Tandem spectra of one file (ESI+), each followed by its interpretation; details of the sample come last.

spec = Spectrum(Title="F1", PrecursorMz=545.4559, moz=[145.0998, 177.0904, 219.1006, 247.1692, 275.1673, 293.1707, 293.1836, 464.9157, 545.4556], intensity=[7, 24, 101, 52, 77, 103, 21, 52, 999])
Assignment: Best ion formula, uncertain: C35H61O4+. This scan alone may not settle the call. RT = 9.0 min

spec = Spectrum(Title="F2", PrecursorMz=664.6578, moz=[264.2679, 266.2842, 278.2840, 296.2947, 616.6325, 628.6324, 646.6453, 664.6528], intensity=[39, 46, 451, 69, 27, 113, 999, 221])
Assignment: Best ion formula, uncertain: C43H86NO3+. This scan alone may not settle the call. RT = 9.1 min

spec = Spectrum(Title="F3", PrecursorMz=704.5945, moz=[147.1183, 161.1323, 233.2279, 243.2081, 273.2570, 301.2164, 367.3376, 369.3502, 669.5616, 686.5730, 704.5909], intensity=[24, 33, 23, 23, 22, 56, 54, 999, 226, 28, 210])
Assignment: Composition C47H78NO3+; not identified further. RT = 9.1 min

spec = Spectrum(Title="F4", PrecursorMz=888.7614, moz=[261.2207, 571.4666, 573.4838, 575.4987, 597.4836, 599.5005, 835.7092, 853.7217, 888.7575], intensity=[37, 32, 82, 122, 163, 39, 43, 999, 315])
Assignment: Composition C55H102NO7+; not identified further. This scan alone may not settle the call. RT = 9.1 min

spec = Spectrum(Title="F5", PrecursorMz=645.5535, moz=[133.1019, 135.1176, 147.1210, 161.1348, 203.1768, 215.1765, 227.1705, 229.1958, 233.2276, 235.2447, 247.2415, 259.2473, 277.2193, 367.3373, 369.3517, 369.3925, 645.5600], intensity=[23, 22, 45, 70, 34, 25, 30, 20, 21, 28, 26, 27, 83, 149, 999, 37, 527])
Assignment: A weak lead: CE 18:4, C45H72O2, [M+H]+. RT = 9.1 min

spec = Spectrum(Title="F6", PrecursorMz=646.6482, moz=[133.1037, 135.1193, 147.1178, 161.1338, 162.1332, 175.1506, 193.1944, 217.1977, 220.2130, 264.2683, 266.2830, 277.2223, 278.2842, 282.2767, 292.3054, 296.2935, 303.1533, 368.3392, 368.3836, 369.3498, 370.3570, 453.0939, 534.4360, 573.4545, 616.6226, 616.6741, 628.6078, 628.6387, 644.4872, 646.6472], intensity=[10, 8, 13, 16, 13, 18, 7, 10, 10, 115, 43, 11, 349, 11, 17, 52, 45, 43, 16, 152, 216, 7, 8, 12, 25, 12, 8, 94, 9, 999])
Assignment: Best ion formula, uncertain: C43H84NO2+. This scan alone may not settle the call. RT = 9.1 min

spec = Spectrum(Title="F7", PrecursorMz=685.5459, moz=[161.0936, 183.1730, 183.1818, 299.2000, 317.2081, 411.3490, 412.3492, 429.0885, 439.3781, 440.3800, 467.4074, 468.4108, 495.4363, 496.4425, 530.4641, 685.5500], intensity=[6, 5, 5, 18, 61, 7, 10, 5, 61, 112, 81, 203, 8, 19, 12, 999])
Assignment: Best ion formula, uncertain: C45H74NaO3+. This ion alone may not settle the call. RT = 9.1 min

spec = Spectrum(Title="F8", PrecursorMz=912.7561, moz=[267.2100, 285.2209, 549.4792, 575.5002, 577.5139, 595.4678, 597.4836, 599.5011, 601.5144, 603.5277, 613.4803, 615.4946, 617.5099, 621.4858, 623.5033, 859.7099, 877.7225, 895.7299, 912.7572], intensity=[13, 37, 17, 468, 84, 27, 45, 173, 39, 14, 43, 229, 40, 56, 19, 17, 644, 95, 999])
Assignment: Best ion formula, uncertain: C57H100NO7+. The selected precursor is its M+2 isotope peak. RT = 9.2 min

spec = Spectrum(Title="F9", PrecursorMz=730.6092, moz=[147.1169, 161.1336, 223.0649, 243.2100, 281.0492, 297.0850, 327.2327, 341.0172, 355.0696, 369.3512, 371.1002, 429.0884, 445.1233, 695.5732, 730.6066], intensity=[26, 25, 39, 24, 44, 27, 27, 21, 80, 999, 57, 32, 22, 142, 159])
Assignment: Probably CE 22:6;O, C49H76O3, as [M+NH4]+. RT = 9.2 min

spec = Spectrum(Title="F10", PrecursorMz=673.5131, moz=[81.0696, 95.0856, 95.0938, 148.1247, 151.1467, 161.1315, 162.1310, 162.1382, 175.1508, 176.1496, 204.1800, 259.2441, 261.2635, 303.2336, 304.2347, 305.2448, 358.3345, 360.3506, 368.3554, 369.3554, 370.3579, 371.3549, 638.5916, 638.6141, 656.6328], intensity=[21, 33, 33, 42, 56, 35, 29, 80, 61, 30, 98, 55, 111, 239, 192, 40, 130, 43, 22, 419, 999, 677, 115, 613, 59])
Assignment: Reads as inorganic or metal-containing ion. This scan alone may not settle the call. RT = 9.3 min

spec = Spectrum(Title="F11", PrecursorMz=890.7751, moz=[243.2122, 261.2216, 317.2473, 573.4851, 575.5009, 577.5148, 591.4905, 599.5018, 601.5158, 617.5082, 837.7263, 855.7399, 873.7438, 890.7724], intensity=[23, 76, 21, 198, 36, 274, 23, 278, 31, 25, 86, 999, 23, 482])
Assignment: Composition C55H104NO7+; not identified further. RT = 9.4 min

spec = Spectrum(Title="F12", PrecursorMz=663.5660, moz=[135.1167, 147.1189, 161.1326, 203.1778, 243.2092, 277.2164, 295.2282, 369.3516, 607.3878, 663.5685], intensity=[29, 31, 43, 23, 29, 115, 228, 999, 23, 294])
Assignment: Assigned ions: 369.3516 C27H45+, 295.2282 C18H31O3+. Ion C45H75O3+, likely [M+H]+ of C45H74O3; structure open. Class: Steroids and steroid derivatives. RT = 9.5 min.
Structure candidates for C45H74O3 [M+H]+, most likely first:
- CCCCCc1oc(CCCCCCC(=O)OC2CCC3(C)C(=CCC4C3CCC3(C)C(C(C)CCCC(C)C)CCC43)C2)c(C)c1C (0.14)
- other (0.86)

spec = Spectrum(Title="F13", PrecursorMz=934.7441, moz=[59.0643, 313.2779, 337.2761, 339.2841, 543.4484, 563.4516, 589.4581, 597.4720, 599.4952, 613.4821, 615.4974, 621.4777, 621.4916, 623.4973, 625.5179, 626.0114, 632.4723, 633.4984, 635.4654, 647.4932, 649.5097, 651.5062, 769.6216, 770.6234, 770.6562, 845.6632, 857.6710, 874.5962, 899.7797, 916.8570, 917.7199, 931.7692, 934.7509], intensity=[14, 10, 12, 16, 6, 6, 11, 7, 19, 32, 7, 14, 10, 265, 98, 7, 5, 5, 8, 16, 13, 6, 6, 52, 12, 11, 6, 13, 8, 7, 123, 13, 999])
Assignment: Best ion formula, uncertain: C59H100NO7+. Class: Glycerolipids. RT = 9.7 min

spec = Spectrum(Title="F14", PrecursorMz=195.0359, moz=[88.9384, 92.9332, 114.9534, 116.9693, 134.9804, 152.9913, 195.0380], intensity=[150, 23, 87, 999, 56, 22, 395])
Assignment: Reads as inorganic or metal-containing ion. RT = 9.7 min

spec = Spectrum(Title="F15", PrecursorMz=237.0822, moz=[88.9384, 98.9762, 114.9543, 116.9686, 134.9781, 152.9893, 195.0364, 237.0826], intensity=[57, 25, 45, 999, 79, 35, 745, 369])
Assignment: Probably not a sample metabolite as such: calcium adduct ion, CaC8H21O3S+. RT = 9.7 min

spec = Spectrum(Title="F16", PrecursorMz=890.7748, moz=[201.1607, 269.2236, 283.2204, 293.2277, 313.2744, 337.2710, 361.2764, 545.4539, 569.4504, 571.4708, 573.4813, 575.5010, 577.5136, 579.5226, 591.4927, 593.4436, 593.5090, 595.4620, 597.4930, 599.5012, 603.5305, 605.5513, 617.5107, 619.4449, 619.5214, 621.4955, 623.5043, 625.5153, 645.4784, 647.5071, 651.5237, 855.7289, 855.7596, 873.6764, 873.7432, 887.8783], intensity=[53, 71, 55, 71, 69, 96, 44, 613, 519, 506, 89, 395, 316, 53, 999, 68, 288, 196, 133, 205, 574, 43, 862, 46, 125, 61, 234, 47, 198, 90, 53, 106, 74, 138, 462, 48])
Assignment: Composition C55H104NO7+; not identified further. This scan alone may not settle the call. RT = 9.7 min

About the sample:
Run details: run type: pooled QC; method: positive ion mode
Dataset: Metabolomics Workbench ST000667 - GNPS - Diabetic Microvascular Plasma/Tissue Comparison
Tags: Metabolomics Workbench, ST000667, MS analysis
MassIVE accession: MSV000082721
